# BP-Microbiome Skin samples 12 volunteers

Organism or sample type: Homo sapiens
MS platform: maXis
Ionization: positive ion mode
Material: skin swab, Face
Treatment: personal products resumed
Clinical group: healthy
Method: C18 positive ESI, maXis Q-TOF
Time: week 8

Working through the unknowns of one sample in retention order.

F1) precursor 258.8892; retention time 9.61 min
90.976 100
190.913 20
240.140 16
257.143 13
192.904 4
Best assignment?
Reads as inorganic or metal-containing ion. This scan alone may not settle the call.

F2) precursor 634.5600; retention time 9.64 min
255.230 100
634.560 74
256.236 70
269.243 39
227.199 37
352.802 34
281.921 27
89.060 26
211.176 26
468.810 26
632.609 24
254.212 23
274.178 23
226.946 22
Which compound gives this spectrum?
By mass alone: 89.060 C4H9O2+. Commonly read as 89.060 (polyethylene glycol unit), though other structures fit.

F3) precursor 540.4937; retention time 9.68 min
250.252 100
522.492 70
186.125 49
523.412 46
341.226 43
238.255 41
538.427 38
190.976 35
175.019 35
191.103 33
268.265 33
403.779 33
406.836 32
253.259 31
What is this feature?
Ion formula probably C33H66NO4+. This scan alone may not settle the call. Much of the strong signal is not assigned to this ion.

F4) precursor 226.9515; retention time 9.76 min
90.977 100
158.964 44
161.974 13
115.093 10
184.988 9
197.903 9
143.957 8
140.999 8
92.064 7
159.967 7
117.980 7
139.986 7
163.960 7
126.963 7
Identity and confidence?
Reads as inorganic or metal-containing ion.

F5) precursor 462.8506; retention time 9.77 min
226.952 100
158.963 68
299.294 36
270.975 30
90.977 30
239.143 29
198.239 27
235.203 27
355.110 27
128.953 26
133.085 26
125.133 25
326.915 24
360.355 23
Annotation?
By mass alone: 125.133 C9H17+.

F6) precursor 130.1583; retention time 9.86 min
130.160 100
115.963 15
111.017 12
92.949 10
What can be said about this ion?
Ion formula probably C8H20N+. This scan alone may not settle the call.

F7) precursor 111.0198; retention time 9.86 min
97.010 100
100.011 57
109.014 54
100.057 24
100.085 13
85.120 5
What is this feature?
Ion formula probably C2H8O3P+. This scan alone may not settle the call. Much of the strong signal is not assigned to this ion.

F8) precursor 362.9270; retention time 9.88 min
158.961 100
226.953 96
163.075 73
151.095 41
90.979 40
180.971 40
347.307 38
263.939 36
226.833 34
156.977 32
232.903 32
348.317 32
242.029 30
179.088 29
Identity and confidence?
Reads as inorganic or metal-containing ion. This scan alone may not settle the call.

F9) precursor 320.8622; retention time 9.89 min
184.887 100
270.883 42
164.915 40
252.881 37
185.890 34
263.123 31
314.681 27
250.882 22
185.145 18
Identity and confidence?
Reads as inorganic or metal-containing ion. This scan alone may not settle the call.

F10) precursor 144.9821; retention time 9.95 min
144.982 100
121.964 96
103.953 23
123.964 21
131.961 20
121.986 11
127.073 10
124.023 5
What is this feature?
Reads as inorganic or metal-containing ion.

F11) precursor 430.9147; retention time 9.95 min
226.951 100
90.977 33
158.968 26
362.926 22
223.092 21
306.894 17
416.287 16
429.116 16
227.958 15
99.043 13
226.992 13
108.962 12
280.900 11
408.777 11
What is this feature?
Reads as inorganic or metal-containing ion. This scan alone may not settle the call.

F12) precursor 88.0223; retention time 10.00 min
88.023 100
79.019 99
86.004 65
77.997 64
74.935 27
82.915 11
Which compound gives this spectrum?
The ion is C3H6NS+. This scan alone may not settle the call.
